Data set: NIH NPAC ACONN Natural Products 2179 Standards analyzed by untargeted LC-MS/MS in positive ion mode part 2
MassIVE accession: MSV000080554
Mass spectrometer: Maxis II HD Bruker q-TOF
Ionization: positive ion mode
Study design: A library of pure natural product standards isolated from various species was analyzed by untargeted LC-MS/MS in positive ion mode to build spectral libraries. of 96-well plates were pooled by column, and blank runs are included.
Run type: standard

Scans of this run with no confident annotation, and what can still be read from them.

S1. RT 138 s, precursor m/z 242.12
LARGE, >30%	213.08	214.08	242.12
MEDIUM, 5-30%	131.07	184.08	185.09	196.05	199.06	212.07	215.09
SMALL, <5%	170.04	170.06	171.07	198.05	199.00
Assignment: Ion formula probably C15H16NO2+.

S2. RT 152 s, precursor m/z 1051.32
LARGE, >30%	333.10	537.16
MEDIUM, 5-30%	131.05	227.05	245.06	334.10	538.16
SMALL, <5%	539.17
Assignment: Ion formula C46H60NaO26+; adduct and structure open. This ion alone may not settle the call.

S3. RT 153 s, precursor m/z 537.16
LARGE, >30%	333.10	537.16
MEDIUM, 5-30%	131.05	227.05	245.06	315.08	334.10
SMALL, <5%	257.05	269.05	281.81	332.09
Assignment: Tentatively CC(=O)OCC1OC(OC2(CO)OC(COC(=O)C=Cc3ccccc3)C(O)C2O)C(O)C(O)C1O or a related isomer (C23H30O13, [M+Na]+). Class: Cinnamic acids and derivatives.
Possible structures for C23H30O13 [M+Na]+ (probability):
  CC(=O)OCC1OC(OC2(CO)OC(COC(=O)C=Cc3ccccc3)C(O)C2O)C(O)C(O)C1O, p=0.18
  CC(=O)OC1C(CO)OC(CO)(OC2OC(COC(=O)C=Cc3ccccc3)C(O)C(O)C2O)C1O, p=0.13
  something else, p=0.69

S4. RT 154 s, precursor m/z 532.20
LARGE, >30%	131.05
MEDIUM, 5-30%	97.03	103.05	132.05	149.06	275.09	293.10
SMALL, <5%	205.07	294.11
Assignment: [M+NH4]+ of C23H30O13; probably CC(=O)OC1C(CO)OC(CO)(OC2OC(COC(=O)C=Cc3ccccc3)C(O)C(O)C2O)C1O or a near isomer. Class: Cinnamic acids and derivatives.
Possible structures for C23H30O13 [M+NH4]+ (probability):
  CC(=O)OC1C(CO)OC(CO)(OC2OC(COC(=O)C=Cc3ccccc3)C(O)C(O)C2O)C1O, p=0.82
  CC(=O)OCC1OC(OC2(CO)OC(COC(=O)C=Cc3ccccc3)C(O)C2O)C(O)C(O)C1O, p=0.09
  something else, p=0.09

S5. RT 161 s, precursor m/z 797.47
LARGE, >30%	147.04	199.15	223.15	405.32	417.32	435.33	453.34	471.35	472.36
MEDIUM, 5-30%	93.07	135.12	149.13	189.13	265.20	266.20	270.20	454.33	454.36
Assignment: Ion formula probably C42H69O14+.

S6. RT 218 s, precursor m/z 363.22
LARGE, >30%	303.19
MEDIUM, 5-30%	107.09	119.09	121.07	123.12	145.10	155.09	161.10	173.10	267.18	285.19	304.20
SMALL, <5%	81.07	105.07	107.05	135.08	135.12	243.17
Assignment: C21H31O5+; most likely C21H30O5 as [M+H]+. No structure assigned.

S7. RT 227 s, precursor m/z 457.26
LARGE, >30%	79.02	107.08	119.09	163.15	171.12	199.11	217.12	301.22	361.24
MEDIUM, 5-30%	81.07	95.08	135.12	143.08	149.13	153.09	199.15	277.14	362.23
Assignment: Ion formula probably C27H37O6+. This scan alone may not settle the call.

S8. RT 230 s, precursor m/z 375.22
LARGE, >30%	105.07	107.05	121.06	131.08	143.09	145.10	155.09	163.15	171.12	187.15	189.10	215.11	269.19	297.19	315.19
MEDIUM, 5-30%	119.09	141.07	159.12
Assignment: C22H31O5+; most likely C22H30O5 as [M+H]+. No structure assigned.

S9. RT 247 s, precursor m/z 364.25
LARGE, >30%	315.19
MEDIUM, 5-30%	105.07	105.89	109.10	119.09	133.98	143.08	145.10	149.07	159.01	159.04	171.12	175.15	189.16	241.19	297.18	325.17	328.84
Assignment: Ion formula probably C21H34NO4+.
